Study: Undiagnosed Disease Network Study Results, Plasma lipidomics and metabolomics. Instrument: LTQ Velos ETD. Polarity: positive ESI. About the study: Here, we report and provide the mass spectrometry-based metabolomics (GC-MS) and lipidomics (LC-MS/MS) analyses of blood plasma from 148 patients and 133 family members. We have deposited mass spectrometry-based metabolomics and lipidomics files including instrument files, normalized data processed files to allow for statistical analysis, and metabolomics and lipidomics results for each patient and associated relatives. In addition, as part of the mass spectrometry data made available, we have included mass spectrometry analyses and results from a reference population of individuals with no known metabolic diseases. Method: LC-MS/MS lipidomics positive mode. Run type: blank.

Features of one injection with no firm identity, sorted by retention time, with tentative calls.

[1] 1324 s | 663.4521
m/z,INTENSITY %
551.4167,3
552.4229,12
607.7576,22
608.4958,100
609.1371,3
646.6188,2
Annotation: Ion formula C42H64O4P+; adduct and structure open. This scan alone may not settle the call. Some main peaks are unassigned, so the spectrum may be mixed.

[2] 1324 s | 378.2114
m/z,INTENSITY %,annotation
95.0849,23,C7H11+
97.0644,81,C6H9O+
99.0438,100,C5H7O2+
101.0595,40,C5H9O2+
111.0805,41,C7H11O+
113.0590,33,C6H9O2+
123.0802,53,C8H11O+
123.1167,26,C9H15+
131.0703,31,C6H11O3+
141.0908,50,C8H13O2+
142.0978,32,
151.1100,21,
157.0872,20,C11H11N+•
209.9271,19,
215.0904,21,C10H15O5+ loss of C7H17NO3
275.7406,21,
292.0737,18,
293.0330,19,
360.2232,33,
360.2982,26,
Annotation: Tentative composition C17H32NO8+. This scan alone may not settle the call.

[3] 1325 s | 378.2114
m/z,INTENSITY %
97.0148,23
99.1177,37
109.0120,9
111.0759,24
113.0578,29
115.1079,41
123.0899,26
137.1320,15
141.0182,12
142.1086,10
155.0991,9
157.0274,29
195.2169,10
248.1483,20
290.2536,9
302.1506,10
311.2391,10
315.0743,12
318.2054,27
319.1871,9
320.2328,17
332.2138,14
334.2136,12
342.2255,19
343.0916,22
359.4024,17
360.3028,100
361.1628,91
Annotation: Tentative composition C17H32NO8+. This scan alone may not settle the call.

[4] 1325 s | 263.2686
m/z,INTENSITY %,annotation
104.9920,6,
132.1380,100,C7H18NO+ loss of C7H17NO
Annotation: Tentative composition C14H35N2O2+.

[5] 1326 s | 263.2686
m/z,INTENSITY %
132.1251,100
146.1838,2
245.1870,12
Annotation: Tentative composition C14H35N2O2+. This scan alone may not settle the call.

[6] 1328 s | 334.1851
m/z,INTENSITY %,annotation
95.0854,25,C7H11+
97.0645,56,C6H9O+
99.0436,57,C5H7O2+
101.0595,48,C5H9O2+
111.0788,13,
113.0592,35,C6H9O2+
115.0752,28,C6H11O2+
120.9810,12,
123.0797,24,C8H11O+
131.0698,16,C6H11O3+
138.8548,11,
169.0846,22,C9H13O3+ loss of C6H15NO4
193.0134,16,
215.1277,100,C11H19O4+ loss of C4H9NO3
265.7541,13,
286.0646,13,
294.0130,13,
306.8271,13,
316.1884,16,
316.2283,18,
Annotation: Tentative composition C15H28NO7+. This scan alone may not settle the call.

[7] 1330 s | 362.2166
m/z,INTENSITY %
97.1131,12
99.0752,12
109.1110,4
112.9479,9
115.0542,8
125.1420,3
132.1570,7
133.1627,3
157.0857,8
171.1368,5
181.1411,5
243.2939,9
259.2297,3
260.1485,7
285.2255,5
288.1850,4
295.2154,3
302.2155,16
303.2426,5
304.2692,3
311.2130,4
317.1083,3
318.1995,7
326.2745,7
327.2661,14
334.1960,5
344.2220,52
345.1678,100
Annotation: Ion formula C17H32NO7+; adduct and structure open. This scan alone may not settle the call.

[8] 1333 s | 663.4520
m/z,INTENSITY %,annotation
439.2023,9,C26H32O4P+
440.2060,14,
495.2655,39,C30H40O4P+ loss of C12H24
496.2687,100,
551.3279,16,C34H48O4P+ loss of C8H16
552.3312,68,C34H49O4P+•
608.3939,18,C38H57O4P+•
Annotation: [M+H]+ of C42H63O4P, probably Tris(2,4-di-tert-butylphenyl)phosphate, CC(C)(C)c1ccc(OP(=O)(Oc2ccc(C(C)(C)C)cc2C(C)(C)C)Oc2ccc(C(C)(C)C)cc2C(C)(C)C)c(C(C)(C)C)c1.
Possible structures for C42H63O4P [M+H]+ (probability): Tris(2,4-di-tert-butylphenyl)phosphate, CC(C)(C)c1ccc(OP(=O)(Oc2ccc(C(C)(C)C)cc2C(C)(C)C)Oc2ccc(C(C)(C)C)cc2C(C)(C)C)c(C(C)(C)C)c1 0.82; none of these 0.18

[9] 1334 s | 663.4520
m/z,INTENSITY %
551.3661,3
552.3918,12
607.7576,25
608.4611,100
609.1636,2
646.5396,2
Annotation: Ion formula C42H64O4P+; adduct and structure open. This scan alone may not settle the call. Some main peaks are unassigned, so the spectrum may be mixed.

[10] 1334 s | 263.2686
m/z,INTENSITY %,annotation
104.9921,6,
132.1381,100,C7H18NO+ loss of C7H17NO
245.1525,2,
Annotation: Tentative composition C14H35N2O2+.

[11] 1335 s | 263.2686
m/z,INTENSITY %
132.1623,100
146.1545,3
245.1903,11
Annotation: Tentative composition C14H35N2O2+. This scan alone may not settle the call. Some main peaks are unassigned, so the spectrum may be mixed.

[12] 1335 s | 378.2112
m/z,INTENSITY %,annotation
97.0646,53,C6H9O+
99.0438,100,C5H7O2+
101.0597,30,C5H9O2+
109.0999,22,C8H13+
113.0597,34,C6H9O2+
115.0748,38,C6H11O2+
123.0805,54,C8H11O+
130.8255,15,
131.0700,29,C6H11O3+
141.0916,32,C8H13O2+
142.0984,41,
148.8521,16,
205.8983,19,
318.2130,19,
336.4141,17,
360.1039,25,
360.1949,30,
360.2557,36,
360.2799,34,
Annotation: Tentative composition C17H32NO8+. This scan alone may not settle the call.

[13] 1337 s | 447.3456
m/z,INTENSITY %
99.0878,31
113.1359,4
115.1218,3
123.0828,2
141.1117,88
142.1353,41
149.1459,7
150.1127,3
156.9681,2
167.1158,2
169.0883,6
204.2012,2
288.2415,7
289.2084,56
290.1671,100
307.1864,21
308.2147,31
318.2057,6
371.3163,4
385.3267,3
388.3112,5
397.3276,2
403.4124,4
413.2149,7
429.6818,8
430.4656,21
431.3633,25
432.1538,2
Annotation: Tentative composition C28H47O4+. This scan alone may not settle the call. Some main peaks are unassigned, so the spectrum may be mixed.

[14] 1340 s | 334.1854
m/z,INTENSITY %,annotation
97.0108,9,
97.0642,35,C6H9O+
99.0438,52,C5H7O2+
101.0594,20,C5H9O2+
109.0648,21,C7H9O+
111.0805,11,C7H11O+
115.0755,28,C6H11O2+
123.0798,24,C8H11O+
131.0700,20,C6H11O3+
137.0964,14,C9H13O+ loss of C6H15NO6
157.0862,13,C8H13O3+ loss of C7H15NO4
169.0860,35,C9H13O3+ loss of C6H15NO4
189.0971,11,
189.9701,10,
215.1276,100,C11H19O4+ loss of C4H9NO3
241.2730,14,
250.7275,10,
274.9366,16,
316.1877,21,
Annotation: Tentative composition C15H28NO7+. This scan alone may not settle the call.

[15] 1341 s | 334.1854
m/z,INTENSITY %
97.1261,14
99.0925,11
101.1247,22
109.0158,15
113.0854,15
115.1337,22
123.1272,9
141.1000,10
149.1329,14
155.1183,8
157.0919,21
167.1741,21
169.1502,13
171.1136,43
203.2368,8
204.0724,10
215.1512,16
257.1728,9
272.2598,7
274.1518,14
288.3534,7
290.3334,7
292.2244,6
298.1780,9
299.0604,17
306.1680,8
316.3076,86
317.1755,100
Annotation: Tentative composition C15H28NO7+. This scan alone may not settle the call.

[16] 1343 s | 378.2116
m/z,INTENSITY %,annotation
95.0848,26,C7H11+
97.0643,78,C6H9O+
99.0439,100,C5H7O2+
100.1208,19,
101.0593,53,C5H9O2+
109.1023,22,
111.0808,22,C7H11O+
113.0599,27,C6H9O2+
119.8825,25,
123.0802,58,C8H11O+
125.0677,20,
135.0946,22,
141.0912,46,C8H13O2+
142.0980,26,
168.0448,19,C11H6NO+
177.1344,21,
191.1694,21,
193.8367,22,
195.7719,20,
199.0550,21,
226.8961,20,
241.9856,19,
248.7546,21,
274.7833,20,
340.1303,28,
360.2248,27,
360.2808,30,
368.0282,23,
Annotation: Tentative composition C17H32NO8+. This scan alone may not settle the call.

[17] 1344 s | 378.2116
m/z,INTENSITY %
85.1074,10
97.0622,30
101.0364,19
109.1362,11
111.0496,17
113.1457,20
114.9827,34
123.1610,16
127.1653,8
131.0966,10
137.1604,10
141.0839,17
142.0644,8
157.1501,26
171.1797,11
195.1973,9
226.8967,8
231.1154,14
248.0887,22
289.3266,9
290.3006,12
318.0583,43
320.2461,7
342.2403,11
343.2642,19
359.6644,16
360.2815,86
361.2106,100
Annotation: Tentative composition C17H32NO8+. This scan alone may not settle the call.

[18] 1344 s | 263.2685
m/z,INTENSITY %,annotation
104.9919,4,
132.1380,100,C7H18NO+ loss of C7H17NO
245.1527,2,
Annotation: Tentative composition C14H35N2O2+.

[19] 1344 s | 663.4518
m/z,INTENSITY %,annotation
439.2024,7,C26H32O4P+
440.2055,12,
495.2654,39,C30H40O4P+ loss of C12H24
496.2686,100,
551.3279,20,C34H48O4P+ loss of C8H16
552.3311,81,C34H49O4P+•
607.3901,3,
608.3937,25,C38H57O4P+•
647.5460,2,
Annotation: [M+H]+ of C42H63O4P, probably Tris(2,4-di-tert-butylphenyl)phosphate, CC(C)(C)c1ccc(OP(=O)(Oc2ccc(C(C)(C)C)cc2C(C)(C)C)Oc2ccc(C(C)(C)C)cc2C(C)(C)C)c(C(C)(C)C)c1.
Possible structures for C42H63O4P [M+H]+ (probability): Tris(2,4-di-tert-butylphenyl)phosphate, CC(C)(C)c1ccc(OP(=O)(Oc2ccc(C(C)(C)C)cc2C(C)(C)C)Oc2ccc(C(C)(C)C)cc2C(C)(C)C)c(C(C)(C)C)c1 0.82; none of these 0.18
